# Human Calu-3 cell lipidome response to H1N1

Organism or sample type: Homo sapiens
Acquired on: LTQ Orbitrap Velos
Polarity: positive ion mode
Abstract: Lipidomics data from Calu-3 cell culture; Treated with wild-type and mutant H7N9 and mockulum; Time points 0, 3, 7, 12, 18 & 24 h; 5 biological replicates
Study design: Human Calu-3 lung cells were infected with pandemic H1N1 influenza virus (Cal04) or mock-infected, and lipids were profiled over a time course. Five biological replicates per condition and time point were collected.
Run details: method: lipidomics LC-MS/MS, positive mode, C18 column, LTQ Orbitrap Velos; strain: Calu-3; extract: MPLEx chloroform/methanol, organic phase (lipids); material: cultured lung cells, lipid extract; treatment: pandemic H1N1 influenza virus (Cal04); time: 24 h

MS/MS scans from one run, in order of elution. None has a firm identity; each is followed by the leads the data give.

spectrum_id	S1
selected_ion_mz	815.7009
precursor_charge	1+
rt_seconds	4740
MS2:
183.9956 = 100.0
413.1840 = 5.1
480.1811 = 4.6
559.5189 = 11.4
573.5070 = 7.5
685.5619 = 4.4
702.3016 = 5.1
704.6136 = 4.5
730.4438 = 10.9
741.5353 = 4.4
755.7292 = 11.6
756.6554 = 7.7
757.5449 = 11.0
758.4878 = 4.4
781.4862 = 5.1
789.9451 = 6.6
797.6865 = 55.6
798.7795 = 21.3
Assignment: Best ion formula, uncertain: C47H96N2O6P+. A better scan would help confirm this.

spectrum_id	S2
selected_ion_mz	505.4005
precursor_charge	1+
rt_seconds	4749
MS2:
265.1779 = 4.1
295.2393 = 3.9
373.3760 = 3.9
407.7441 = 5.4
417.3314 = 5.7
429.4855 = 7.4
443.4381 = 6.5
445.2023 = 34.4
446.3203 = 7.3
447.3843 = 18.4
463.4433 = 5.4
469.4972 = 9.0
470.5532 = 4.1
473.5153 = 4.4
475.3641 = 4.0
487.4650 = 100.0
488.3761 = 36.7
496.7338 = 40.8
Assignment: Best ion formula, uncertain: C30H53N2O4+. A better scan would help confirm this.

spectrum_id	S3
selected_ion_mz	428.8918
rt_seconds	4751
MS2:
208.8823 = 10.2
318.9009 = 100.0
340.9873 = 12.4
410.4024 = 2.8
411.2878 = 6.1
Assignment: Ion formula C9H16Cl6O4P+; adduct and structure open. A better scan would help confirm this.

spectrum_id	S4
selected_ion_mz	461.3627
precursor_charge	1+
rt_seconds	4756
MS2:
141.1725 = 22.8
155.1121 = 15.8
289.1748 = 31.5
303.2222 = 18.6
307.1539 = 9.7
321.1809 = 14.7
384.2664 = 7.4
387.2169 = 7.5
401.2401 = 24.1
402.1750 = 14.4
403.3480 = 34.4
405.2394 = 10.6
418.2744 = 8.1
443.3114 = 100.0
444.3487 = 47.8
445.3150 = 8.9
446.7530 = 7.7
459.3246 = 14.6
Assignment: Best ion formula, uncertain: C29H49O4+. A better scan would help confirm this.

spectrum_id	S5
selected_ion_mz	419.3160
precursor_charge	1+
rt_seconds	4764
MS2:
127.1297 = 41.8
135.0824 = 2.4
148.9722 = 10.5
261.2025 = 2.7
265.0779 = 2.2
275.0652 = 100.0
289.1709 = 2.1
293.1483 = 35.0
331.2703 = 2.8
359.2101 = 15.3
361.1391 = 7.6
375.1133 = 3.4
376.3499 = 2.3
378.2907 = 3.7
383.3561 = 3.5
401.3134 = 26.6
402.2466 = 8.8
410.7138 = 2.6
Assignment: Best ion formula, uncertain: C26H43O4+. A better scan would help confirm this. Much of the strong signal is not assigned to this ion.

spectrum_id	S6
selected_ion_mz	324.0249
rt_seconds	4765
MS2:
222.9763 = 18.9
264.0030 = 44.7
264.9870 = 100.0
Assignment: Precursor loses C2H4O2 to 264.0030. Candidate ion formulas, none certain: C8H16KNO8P+ 0.08.

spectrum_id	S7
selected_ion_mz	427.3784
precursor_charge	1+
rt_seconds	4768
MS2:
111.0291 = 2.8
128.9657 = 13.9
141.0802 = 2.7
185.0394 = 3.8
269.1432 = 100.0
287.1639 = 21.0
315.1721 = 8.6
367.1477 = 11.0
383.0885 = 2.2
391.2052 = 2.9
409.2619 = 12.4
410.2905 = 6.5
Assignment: Ion formula C26H51O4+; adduct and structure open. A better scan would help confirm this. Much of the strong signal is not assigned to this ion.

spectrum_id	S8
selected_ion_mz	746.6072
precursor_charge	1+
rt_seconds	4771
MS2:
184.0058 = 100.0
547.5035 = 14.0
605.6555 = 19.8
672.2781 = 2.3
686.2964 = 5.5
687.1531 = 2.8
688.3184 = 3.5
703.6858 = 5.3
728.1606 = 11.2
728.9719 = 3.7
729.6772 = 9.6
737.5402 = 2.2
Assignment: Best ion formula, uncertain: C42H85NO7P+. A better scan would help confirm this.

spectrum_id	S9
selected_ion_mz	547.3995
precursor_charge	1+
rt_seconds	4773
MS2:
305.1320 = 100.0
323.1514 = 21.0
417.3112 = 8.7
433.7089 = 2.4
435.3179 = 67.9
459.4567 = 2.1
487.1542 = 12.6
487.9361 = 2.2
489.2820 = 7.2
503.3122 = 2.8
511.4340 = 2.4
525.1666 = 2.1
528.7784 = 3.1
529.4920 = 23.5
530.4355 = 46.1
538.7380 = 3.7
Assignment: Ion formula C33H55O6+; adduct and structure open. A better scan would help confirm this. Much of the strong signal is not assigned to this ion.

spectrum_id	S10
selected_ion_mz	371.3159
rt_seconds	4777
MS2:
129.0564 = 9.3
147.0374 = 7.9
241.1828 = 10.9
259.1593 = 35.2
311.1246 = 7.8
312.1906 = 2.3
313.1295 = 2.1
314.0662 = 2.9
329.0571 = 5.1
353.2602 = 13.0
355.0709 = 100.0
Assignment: Ion formula C22H43O4+; adduct and structure open. A better scan would help confirm this. Much of the strong signal is not assigned to this ion.

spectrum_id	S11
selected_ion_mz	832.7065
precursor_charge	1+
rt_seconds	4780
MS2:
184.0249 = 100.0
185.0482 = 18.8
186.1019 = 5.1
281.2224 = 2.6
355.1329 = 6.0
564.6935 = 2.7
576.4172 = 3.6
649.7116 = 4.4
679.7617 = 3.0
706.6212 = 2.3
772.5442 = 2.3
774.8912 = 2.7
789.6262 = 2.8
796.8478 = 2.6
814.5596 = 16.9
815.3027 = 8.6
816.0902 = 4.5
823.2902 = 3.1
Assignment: Best ion formula, uncertain: C48H97NO7P+. The selected precursor is its M+2 isotope peak.

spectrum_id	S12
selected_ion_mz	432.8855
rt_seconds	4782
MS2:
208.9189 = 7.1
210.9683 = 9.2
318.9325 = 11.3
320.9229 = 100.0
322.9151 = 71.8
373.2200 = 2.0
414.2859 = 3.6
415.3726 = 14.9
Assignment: Likely inorganic or metal-containing ion. A better scan would help confirm this.

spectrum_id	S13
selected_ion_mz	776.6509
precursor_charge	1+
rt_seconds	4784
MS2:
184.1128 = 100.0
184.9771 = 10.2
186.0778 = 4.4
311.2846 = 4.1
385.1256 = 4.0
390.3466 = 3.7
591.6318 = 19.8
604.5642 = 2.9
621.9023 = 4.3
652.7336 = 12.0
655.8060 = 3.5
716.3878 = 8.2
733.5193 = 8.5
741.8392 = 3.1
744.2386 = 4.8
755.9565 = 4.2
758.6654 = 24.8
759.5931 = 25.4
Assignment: A weak lead: PC O-36:0, C44H90NO7P, [M+H]+. A better scan would help confirm this.

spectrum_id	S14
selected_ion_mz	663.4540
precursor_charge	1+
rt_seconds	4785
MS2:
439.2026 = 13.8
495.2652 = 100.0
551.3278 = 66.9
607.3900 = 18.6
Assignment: Precursor loses C4H8 to 607.3900. Fragments: 551.3278 C34H48O4P+, 495.2652 C30H40O4P+. [M+H]+ of C42H63O4P, probably Tris(2,4-di-tert-butylphenyl)phosphate, CC(C)(C)c1ccc(OP(=O)(Oc2ccc(C(C)(C)C)cc2C(C)(C)C)Oc2ccc(C(C)(C)C)cc2C(C)(C)C)c(C(C)(C)C)c1. Class: Organic phosphoric acids and derivatives.
Candidates for C42H63O4P [M+H]+, with the chance of each: Tris(2,4-di-tert-butylphenyl)phosphate, CC(C)(C)c1ccc(OP(=O)(Oc2ccc(C(C)(C)C)cc2C(C)(C)C)Oc2ccc(C(C)(C)C)cc2C(C)(C)C)c(C(C)(C)C)c1 0.80 | tris(3,5-ditert-butylphenyl) phosphate, CC(C)(C)c1cc(OP(=O)(Oc2cc(C(C)(C)C)cc(C(C)(C)C)c2)Oc2cc(C(C)(C)C)cc(C(C)(C)C)c2)cc(C(C)(C)C)c1 0.04 | something else 0.16

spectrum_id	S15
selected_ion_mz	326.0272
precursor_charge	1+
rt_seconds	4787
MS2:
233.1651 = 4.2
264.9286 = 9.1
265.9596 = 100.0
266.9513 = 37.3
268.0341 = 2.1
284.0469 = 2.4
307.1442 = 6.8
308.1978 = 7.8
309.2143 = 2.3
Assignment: Likely inorganic or metal-containing ion. A better scan would help confirm this.

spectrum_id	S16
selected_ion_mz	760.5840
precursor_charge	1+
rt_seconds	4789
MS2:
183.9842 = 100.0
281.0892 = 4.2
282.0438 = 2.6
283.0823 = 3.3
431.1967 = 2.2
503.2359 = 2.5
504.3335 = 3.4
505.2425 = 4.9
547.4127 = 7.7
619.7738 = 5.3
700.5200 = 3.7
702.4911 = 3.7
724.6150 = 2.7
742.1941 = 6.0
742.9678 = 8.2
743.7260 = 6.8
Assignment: Best ion formula, uncertain: C42H83NO8P+. A better scan would help confirm this. Much of the strong signal is not assigned to this ion.

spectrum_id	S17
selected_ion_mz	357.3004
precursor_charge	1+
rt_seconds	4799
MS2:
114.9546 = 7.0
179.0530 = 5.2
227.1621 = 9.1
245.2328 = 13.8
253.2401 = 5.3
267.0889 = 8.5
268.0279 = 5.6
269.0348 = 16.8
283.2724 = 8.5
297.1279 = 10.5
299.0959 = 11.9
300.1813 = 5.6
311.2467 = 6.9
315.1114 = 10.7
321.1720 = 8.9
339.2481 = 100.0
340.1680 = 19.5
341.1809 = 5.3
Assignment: Best ion formula, uncertain: C21H41O4+. A better scan would help confirm this.

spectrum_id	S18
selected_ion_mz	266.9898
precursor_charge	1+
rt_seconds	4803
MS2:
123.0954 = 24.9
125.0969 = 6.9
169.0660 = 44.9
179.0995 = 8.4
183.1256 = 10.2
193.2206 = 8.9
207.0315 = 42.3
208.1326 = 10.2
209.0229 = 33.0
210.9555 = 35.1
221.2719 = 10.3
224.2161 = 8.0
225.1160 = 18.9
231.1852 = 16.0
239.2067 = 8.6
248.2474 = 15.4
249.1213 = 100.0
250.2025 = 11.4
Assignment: Likely inorganic or metal-containing ion. A better scan would help confirm this.

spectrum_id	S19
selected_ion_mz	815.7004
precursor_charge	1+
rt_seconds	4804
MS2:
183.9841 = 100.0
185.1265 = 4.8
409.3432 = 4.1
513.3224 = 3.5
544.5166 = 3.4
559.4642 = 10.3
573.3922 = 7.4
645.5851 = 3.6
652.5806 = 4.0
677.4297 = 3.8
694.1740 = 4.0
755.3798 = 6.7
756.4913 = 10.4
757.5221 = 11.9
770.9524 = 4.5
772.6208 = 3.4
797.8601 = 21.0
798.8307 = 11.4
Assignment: Best ion formula, uncertain: C47H96N2O6P+.

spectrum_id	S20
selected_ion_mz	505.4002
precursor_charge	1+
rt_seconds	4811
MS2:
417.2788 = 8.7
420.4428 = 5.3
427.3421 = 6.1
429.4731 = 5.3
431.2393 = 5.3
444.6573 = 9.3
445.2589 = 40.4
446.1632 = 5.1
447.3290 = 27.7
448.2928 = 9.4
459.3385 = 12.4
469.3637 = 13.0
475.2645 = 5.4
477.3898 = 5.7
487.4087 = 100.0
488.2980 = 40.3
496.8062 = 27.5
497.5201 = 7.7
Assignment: Best ion formula, uncertain: C30H53N2O4+. A better scan would help confirm this. Much of the strong signal is not assigned to this ion.

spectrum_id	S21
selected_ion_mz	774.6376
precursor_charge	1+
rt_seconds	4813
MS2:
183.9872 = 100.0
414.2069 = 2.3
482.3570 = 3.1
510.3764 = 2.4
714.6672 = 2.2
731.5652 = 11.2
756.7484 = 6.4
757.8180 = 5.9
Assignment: Best ion formula, uncertain: C44H89NO7P+. A better scan would help confirm this.

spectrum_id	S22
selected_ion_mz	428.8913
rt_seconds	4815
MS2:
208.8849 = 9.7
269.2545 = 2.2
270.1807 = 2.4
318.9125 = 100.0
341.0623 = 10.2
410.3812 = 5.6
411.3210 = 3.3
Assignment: Likely inorganic or metal-containing ion.

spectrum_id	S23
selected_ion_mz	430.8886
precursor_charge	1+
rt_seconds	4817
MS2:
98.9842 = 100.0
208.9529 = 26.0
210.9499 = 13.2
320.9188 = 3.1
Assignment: Likely inorganic or metal-containing ion.

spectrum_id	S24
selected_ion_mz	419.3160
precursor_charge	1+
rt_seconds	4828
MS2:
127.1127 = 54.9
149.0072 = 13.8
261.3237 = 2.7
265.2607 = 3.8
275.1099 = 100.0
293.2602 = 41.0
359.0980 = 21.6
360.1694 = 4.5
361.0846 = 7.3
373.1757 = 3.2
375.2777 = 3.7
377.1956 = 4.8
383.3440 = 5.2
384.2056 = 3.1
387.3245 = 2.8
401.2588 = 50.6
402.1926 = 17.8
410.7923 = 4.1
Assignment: Ion formula C26H43O4+; adduct and structure open. A better scan would help confirm this. Much of the strong signal is not assigned to this ion.

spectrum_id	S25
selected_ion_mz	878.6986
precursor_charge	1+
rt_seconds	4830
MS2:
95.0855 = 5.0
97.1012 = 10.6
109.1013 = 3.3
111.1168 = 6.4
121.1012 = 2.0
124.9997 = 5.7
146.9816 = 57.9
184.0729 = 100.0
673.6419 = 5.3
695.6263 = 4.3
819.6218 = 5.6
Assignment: Best ion formula, uncertain: C52H97NO7P+. This spectrum alone may not be enough to confirm it.
